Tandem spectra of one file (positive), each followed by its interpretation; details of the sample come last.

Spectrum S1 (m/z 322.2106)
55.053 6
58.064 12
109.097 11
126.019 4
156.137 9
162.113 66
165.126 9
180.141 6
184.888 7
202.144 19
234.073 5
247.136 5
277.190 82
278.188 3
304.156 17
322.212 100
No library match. No formula scored well. Losses from the precursor: CH3NO to 277.190. Low-mass fragments fit 126.019 C5H4NO3+, 58.064 C3H8N+, 55.053 C4H7+. Elutes at 21.5 min.

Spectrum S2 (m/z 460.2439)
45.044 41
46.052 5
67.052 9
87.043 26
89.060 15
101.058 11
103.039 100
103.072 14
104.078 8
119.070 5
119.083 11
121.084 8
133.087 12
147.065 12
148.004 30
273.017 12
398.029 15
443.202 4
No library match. Tentative formulas, best first: C24H34N3O6+ 0.11. Low-mass fragments fit 119.070 C5H11O3+, 103.039 C4H7O3+, 89.060 C4H9O2+, 87.043 C4H7O2+. Possible markers: 89.060 (polyethylene glycol unit). Elutes at 24.3 min.

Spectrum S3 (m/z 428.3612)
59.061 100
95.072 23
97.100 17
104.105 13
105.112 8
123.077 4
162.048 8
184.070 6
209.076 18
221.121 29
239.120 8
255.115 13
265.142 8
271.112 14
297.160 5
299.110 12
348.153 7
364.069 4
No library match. No formula scored well. Low-mass fragments fit 105.112 C3H13N4+, 97.100 C7H13+, 59.061 C2H7N2+. Elutes at 23.9 min.

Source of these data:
Organism: Homo sapiens
Mass spectrometer: 6545 Q-TOF LC/MS
Sample: dose: 10 uL injection
Data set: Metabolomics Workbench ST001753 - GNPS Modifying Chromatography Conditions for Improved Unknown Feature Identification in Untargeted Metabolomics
